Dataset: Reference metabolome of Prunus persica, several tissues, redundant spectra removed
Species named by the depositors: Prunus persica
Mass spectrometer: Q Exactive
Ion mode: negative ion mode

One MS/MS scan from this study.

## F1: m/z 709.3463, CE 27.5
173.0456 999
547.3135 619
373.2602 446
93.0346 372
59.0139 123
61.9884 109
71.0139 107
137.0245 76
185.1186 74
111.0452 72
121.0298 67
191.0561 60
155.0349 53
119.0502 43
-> Small ions: 111.0452 C6H7O2-, 93.0346 C6H5O-, 71.0139 C3H3O2-, 59.0139 C2H3O2-. Candidate ion formulas, none certain: C36H53O14- (95% of fragment height). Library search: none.
